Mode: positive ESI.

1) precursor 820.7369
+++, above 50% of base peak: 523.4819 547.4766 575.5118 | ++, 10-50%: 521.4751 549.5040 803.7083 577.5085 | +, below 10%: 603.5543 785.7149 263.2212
The ion is C51H98NO6+. Eluted at 27.2 min.

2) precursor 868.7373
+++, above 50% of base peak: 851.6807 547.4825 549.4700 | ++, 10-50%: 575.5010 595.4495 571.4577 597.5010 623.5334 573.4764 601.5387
Best ion formula, uncertain: C55H98NO6+. Eluted at 26.6 min.

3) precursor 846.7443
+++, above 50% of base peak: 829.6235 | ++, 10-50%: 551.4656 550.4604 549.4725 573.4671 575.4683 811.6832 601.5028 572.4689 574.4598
Best ion formula, uncertain: C53H98NO6+. What was isolated is the M+2 isotope of that ion. Eluted at 26.8 min.

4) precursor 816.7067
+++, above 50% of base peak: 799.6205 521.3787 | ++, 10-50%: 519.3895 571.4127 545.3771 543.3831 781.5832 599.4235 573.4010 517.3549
Best ion formula, uncertain: C51H94NO6+. Much of the strong signal is not assigned to this ion. Eluted at 26.2 min.

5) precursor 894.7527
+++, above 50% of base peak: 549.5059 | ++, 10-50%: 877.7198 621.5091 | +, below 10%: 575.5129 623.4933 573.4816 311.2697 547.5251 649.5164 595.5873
The ion is C57H100NO6+. Eluted at 26.8 min.

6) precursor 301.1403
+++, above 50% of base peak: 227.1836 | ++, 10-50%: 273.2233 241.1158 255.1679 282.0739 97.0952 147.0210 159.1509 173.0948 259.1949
Best ion formula, uncertain: C16H22NaO4+. A better scan would help confirm this. Eluted at 26.3 min.

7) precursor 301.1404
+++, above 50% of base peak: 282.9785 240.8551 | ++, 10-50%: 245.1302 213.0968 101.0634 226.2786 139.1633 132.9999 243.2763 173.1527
Best ion formula, uncertain: C16H22NaO4+. A better scan would help confirm this. Eluted at 26.1 min.

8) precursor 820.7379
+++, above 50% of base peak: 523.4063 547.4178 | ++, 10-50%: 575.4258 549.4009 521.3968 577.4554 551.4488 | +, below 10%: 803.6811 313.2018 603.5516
The ion is C51H98NO6+. A better scan would help confirm this. Much of the strong signal is not assigned to this ion. Eluted at 27.3 min.

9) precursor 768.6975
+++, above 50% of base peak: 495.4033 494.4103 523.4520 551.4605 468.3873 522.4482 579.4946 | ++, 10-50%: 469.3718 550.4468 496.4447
Best ion formula, uncertain: C47H92NO6+. What was isolated is the M+2 isotope of that ion. Eluted at 26.5 min.

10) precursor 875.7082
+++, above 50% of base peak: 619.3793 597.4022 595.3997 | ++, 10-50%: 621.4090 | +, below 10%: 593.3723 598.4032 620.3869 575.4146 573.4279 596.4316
The ion is C55H96NaO6+. A better scan would help confirm this. Eluted at 26.9 min.

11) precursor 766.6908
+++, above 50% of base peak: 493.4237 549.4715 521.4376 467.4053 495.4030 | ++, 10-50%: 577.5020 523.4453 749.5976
The ion is C47H92NO6+. A better scan would help confirm this. Eluted at 26.5 min.

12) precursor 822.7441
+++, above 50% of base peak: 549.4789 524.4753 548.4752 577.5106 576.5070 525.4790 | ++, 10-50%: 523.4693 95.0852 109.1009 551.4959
The ion is C51H98NO6+. What was isolated is the M+2 isotope of that ion. Eluted at 27.2 min.

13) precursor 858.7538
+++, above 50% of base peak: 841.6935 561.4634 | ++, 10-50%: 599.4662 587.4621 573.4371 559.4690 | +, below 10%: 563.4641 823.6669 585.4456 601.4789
The ion is C54H100NO6+. A better scan would help confirm this. Much of the strong signal is not assigned to this ion. Eluted at 26.9 min.

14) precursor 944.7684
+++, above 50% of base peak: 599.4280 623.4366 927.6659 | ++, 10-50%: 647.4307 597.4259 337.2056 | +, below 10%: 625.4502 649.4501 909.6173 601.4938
Best ion formula, uncertain: C61H102NO6+. A better scan would help confirm this. Eluted at 26.4 min.

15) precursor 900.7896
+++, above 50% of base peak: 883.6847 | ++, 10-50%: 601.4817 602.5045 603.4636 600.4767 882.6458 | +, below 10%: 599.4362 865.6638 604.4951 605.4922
Best ion formula, uncertain: C57H104NO6+. What was isolated is the M+2 isotope of that ion. Eluted at 27.2 min.

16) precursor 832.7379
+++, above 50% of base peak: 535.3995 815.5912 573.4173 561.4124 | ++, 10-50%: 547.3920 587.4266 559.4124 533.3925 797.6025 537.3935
Ion C52H98NO6+, likely [M+NH4]+ of C52H94O6; structure open. Much of the strong signal is not assigned to this ion. Eluted at 26.9 min.

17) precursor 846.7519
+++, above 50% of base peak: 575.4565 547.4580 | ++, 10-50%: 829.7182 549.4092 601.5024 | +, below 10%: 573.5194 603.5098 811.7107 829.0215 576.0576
Best ion formula, uncertain: C53H100NO6+. Eluted at 27.1 min.

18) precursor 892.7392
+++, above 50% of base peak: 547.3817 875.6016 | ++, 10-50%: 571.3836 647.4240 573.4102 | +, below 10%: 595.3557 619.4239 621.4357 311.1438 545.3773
Best ion formula, uncertain: C57H98NO6+. A better scan would help confirm this. Eluted at 26.3 min.

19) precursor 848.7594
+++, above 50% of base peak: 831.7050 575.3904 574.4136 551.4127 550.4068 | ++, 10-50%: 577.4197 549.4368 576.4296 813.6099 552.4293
The ion is C53H100NO6+. What was isolated is the M+2 isotope of that ion. Eluted at 27.3 min.

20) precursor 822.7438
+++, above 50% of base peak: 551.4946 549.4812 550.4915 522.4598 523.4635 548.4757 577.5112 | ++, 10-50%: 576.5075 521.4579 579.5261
Best ion formula, uncertain: C51H98NO6+. What was isolated is the M+2 isotope of that ion. Eluted at 27.1 min.

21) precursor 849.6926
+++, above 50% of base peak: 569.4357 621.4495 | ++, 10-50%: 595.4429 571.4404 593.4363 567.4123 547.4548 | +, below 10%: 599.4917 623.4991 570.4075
The ion is C53H94NaO6+. A better scan would help confirm this. Eluted at 26.7 min.

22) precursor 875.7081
+++, above 50% of base peak: 875.7108 [precursor] | ++, 10-50%: 595.4706 573.4884 [C37H65O4+] 621.4864 | +, below 10%: 599.5039 [C39H67O4+] 597.4858 593.4556 575.5038 [C37H67O4+] 571.4732 [C37H63O4+] 263.2375 [C18H31O+]
Best ion formula, uncertain: C55H96NaO6+. Eluted at 26.7 min.

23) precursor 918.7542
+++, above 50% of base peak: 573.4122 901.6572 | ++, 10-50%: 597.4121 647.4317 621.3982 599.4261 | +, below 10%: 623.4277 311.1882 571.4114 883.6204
Best ion formula, uncertain: C59H100NO6+. Eluted at 26.3 min.

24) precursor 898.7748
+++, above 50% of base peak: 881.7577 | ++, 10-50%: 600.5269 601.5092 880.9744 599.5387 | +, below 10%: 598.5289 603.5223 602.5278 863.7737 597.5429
Best ion formula, uncertain: C57H102NO6+. What was isolated is the M+2 isotope of that ion. Eluted at 26.8 min.

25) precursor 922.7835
+++, above 50% of base peak: 577.4835 [C36H65O5+] | ++, 10-50%: 905.7119 575.4951 649.4738 623.4722 | +, below 10%: 311.2220 [C18H31O4+] 313.2363 293.1675 601.4987 887.7928
Best ion formula, uncertain: C59H104NO6+. Eluted at 27.3 min.

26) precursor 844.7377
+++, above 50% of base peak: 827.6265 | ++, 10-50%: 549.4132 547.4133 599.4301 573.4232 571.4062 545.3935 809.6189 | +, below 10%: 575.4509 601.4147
Best ion formula, uncertain: C53H98NO6+. Much of the strong signal is not assigned to this ion. Eluted at 26.8 min.

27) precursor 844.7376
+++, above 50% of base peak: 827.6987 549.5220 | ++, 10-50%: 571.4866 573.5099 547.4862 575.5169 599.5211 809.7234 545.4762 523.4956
Best ion formula, uncertain: C53H98NO6+. Eluted at 26.9 min.

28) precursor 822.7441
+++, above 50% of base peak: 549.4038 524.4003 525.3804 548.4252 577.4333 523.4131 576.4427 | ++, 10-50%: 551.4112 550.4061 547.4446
The ion is C51H98NO6+. What was isolated is the M+2 isotope of that ion. Eluted at 27.2 min.

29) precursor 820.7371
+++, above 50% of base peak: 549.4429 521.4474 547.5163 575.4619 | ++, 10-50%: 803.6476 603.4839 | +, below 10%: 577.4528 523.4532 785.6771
Best ion formula, uncertain: C51H98NO6+. A better scan would help confirm this. Eluted at 27.0 min.

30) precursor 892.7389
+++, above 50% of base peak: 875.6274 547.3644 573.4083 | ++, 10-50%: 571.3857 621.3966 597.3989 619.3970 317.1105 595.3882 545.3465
Best ion formula, uncertain: C57H98NO6+. A better scan would help confirm this. Much of the strong signal is not assigned to this ion. Eluted at 26.2 min.

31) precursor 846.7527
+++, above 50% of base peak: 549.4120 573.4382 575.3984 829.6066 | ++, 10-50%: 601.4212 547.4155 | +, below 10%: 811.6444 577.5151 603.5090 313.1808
Best ion formula, uncertain: C53H100NO6+. Much of the strong signal is not assigned to this ion. Eluted at 27.2 min.

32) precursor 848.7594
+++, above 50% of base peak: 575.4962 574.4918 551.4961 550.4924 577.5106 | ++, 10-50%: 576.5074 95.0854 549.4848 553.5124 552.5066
The ion is C53H100NO6+. What was isolated is the M+2 isotope of that ion. Eluted at 27.2 min.

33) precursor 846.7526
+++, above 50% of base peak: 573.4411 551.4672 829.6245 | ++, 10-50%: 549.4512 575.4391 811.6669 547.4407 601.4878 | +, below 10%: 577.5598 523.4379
The ion is C53H100NO6+. A better scan would help confirm this. Much of the strong signal is not assigned to this ion. Eluted at 27.3 min.

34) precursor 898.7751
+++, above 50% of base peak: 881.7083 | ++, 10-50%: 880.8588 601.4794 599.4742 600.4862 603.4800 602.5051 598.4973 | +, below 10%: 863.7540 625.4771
The ion is C57H102NO6+. What was isolated is the M+2 isotope of that ion. Eluted at 26.9 min.

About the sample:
Source: Homo sapiens
Mass spectrometer: LTQ Velos ETD
Study design: Plasma lipidomics (LC-MS/MS) of people in a rare undiagnosed disease network, their relatives and a reference population without known metabolic disease. The design supports comparing patient and family samples against reference individuals, with blanks and NIST plasma QCs monitoring data quality.
Sample metadata: clinical group: undiagnosed disease network participant (proband or relative); material: blood plasma; method: LC-MS/MS lipidomics positive mode
Study: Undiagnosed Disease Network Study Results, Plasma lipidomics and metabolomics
